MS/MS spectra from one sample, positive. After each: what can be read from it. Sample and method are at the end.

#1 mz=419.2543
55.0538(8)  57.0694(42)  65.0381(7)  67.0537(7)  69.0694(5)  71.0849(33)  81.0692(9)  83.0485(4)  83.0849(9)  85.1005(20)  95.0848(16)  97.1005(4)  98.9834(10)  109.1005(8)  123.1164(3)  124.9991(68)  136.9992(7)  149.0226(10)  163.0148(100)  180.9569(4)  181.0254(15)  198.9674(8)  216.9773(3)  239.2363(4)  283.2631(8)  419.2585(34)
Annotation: Formula candidates: C21H40O6P+ (88% of fragment height). If right, neutral C21H39O6P, [M+H]+. Assuming C21H40O6P+: peaks explained: 181.0254 C5H10O5P+, 163.0148 C5H8O4P+, 149.0226 C8H5O3+, 136.9992 C3H6O4P+, 124.9991 C2H6O4P+, 109.1005 C8H13+, 98.9834 H4O4P+, 97.1005 C7H13+, 95.0848 C7H11+, 85.1005 C6H13+, 83.0849 C6H11+, 81.0692 C6H9+, 71.0849 C5H11+, 69.0694 C5H9+, 67.0537 C5H7+, 65.0381 C5H5+, 57.0694 C4H9+, 55.0538 C4H7+. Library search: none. Retention 795 s.

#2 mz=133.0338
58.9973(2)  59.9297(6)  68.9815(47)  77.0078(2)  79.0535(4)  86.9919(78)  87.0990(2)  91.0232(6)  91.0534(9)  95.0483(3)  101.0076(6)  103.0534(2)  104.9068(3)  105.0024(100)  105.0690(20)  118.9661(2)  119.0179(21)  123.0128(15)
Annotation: Probably not a sample metabolite as such: magnesium adduct ion, MgC3H9O4+. Retention 790 s.

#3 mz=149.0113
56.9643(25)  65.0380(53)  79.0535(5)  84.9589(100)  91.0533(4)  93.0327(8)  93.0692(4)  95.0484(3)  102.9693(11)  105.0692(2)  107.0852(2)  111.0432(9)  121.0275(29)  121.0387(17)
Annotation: Probably not a sample metabolite as such: calcium adduct ion, CaC3H9O4+. A better scan would help confirm this. Retention 791 s.

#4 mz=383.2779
57.0694(42)(C4H9+)  60.0654(10)  69.0330(22)(C4H5O+)  69.0692(26)(C5H9+)  71.0849(33)(C5H11+)  73.0212(10)  76.8731(10)  81.0328(68)(C5H5O+)  81.0692(100)(C6H9+)  85.1004(12)(C6H13+)  92.9430(10)  93.0686(15)(C7H9+)  95.0848(43)(C7H11+)  107.0482(14)(C7H7O+)  109.0273(43)(C6H5O2+)  109.1005(35)(C8H13+)  111.1161(13)(C8H15+)  114.8919(10)  135.1162(13)(C10H15+)  247.2400(16)(C18H31+)  327.0757(14)  370.6602(11)  383.2814(18)
Annotation: Tentative composition C22H39O5+. Retention 796 s.

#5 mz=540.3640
60.0804(3)  85.0278(3)  86.0956(19)(C5H12N+)  104.1061(100)(C5H14NO+)  105.1098(2)  124.9988(4)  184.0722(45)(C5H15NO4P+)  227.1994(7)(C14H27O2+)  240.0987(3)  504.3428(3)  540.3640(7)(C26H55NO8P+ (precursor))
Annotation: C26H55NO8P+; most likely C26H54NO8P as [M+H]+. No structure assigned. Class: Glycerophospholipids. Retention 796 s.

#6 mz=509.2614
55.0539(3)  67.0538(8)(C5H7+)  69.0694(4)(C5H9+)  79.0537(4)(C6H7+)  81.0693(9)(C6H9+)  83.0850(2)  86.0958(2)  91.0537(2)  93.0693(7)(C7H9+)  95.0849(8)(C7H11+)  104.1063(10)  105.0690(2)  105.1097(2)  107.0849(4)(C8H11+)  109.1005(3)  119.0848(2)  121.1004(3)  135.1161(2)  146.9809(86)(C2H5NaO4P+)  164.9915(2)  176.9916(5)(C3H7NaO5P+)  184.0725(14)(C9H12O4+•)  185.0756(3)  363.2882(15)  385.2697(5)  465.2357(4)  509.2617(100)(C25H43NaO7P+ (precursor))
Annotation: Tentative composition C25H43NaO7P+. Another ion of the same compound would help confirm this. Retention 790 s.

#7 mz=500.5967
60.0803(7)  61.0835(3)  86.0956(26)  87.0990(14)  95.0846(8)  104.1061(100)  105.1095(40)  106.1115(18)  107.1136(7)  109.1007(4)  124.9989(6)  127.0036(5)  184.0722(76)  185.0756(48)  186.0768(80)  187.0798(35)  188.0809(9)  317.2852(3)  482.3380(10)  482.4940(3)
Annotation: Small ions: 104.1061 C5H14NO+, 95.0846 C7H11+, 86.0956 C5H12N+, 60.0803 C3H10N+. Formula: undetermined. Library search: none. Retention 794 s.

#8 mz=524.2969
60.0803(5)(C3H10N+)  86.0957(23)(C5H12N+)  87.0991(3)  104.1062(66)(C5H14NO+)  105.1096(10)  124.9990(7)(C2H6O4P+)  132.1373(2)  184.0726(100)(C5H15NO4P+)  185.0759(20)  186.0771(14)  212.1036(3)  223.9977(3)  240.0988(2)  254.9553(4)  256.0237(3)  258.0028(3)  272.0190(2)  282.0062(8)  300.0159(2)  314.0288(5)  478.3293(7)  496.2339(5)  496.3397(6)  506.3499(2)
Annotation: Tentatively the lipid PC 16:1;O (C24H46NO9P, [M+H]+). Retention 795 s.

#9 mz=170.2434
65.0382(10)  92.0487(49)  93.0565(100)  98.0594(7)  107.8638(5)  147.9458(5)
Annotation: Formula: undetermined. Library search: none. Retention 793 s.

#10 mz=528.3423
55.0539(3)  62.0596(3)  67.0538(5)(C5H7+)  69.0694(3)  71.0725(9)  79.0537(4)  81.0694(6)(C6H9+)  86.0958(100)(C5H12N+)  91.0536(3)  93.0693(7)(C7H9+)  95.0850(5)(C7H11+)  104.1064(23)(C5H14NO+)  107.0849(4)(C8H11+)  109.1003(2)  119.0847(2)  121.1006(3)  124.9991(22)(C2H6O4P+)  163.0148(30)(C5H8O4P+)  181.0252(8)(C5H10O5P+)  184.0726(10)(C5H15NO4P+)  240.0984(3)  387.2883(4)  469.2697(11)  528.3429(74)(C28H51NO6P+ (precursor))
Annotation: Tentative composition C28H51NO6P+. Class: Glycerophospholipids. Retention 791 s.

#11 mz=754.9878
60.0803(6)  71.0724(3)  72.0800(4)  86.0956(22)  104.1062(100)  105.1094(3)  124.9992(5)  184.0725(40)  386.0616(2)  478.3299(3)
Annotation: Small ions: 104.1062 C5H14NO+, 86.0956 C5H12N+, 60.0803 C3H10N+. Formula: undetermined. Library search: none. Retention 795 s.

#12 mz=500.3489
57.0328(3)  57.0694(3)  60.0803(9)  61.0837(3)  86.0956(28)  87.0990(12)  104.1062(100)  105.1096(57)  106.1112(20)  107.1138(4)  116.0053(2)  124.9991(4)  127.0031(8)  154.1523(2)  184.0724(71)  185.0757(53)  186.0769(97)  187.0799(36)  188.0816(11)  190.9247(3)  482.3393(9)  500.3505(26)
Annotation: Small ions: 104.1062 C5H14NO+, 86.0956 C5H12N+, 60.0803 C3H10N+. Formula: undetermined. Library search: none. Retention 793 s.

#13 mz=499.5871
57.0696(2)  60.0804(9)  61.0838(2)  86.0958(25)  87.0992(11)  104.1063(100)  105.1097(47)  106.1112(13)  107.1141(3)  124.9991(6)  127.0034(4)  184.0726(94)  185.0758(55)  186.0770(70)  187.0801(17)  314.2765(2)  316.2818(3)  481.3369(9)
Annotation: Small ions: 104.1063 C5H14NO+, 86.0958 C5H12N+, 60.0804 C3H10N+. Formula: undetermined. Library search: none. Retention 792 s.

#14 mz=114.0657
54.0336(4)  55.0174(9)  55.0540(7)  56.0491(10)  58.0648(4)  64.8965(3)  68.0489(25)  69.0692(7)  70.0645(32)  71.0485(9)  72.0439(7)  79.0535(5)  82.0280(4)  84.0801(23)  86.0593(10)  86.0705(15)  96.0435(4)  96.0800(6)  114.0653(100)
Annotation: C4H8N3O+; most likely C4H7N3O as [M+H]+. No structure assigned. Retention 794 s.

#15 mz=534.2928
60.0803(5)(C3H10N+)  86.0956(21)(C5H12N+)  104.1062(100)(C5H14NO+)  161.9078(3)  184.0723(42)  405.7382(3)  475.2209(10)  534.2889(5)(C24H50KNO7P+ (precursor))
Annotation: Tentatively the lipid LPC 16:0 (C24H50NO7P, [M+K]+). Retention 793 s.

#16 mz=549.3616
60.0803(12)(C3H10N+)  86.0956(28)(C5H12N+)  87.0991(10)  104.1061(98)(C5H14NO+)  105.1096(40)  106.1110(7)  124.9986(7)(C2H6O4P+)  184.0723(100)(C5H15NO4P+)  185.0755(61)  186.0765(56)(C11H10N2O+•)  187.0795(9)  538.9267(4)  549.3628(13)(C27H54N2O7P+ (precursor))
Annotation: Tentative composition C27H54N2O7P+. Another ion of the same compound would help confirm this. Retention 791 s.

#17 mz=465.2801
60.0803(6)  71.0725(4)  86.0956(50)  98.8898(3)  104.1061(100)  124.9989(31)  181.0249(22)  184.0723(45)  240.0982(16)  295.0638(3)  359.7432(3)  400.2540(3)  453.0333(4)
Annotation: Small ions: 104.1061 C5H14NO+, 86.0956 C5H12N+, 60.0803 C3H10N+. Formula: undetermined. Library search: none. Retention 791 s.

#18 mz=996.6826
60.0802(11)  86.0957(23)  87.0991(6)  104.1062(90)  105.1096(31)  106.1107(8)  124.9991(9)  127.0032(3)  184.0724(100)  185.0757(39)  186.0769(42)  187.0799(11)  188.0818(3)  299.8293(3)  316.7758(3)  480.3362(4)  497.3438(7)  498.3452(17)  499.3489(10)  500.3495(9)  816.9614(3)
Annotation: Small ions: 104.1062 C5H14NO+, 86.0957 C5H12N+, 60.0802 C3H10N+. Formula: undetermined. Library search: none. Retention 793 s.

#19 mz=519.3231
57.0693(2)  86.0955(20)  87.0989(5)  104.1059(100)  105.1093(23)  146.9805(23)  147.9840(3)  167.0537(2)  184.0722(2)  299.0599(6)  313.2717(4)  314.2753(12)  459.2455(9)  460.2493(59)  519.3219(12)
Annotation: Likely the lipid LPC 16:0 (C24H50NO7P, [M+Na]+). The selected precursor is its M+1 isotope peak. Retention 790 s.

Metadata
Organism: Homo sapiens
Acquired on: Orbitrap Fusion Lumos
Preparation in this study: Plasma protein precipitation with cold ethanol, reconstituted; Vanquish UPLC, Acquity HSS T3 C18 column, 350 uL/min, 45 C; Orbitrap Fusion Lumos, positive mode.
Sample metadata: extract: cold ethanol protein precipitation; material: plasma (NIST RM 8231 suite); method: C18 HSS T3, positive mode; group: suite 1 material B
Study: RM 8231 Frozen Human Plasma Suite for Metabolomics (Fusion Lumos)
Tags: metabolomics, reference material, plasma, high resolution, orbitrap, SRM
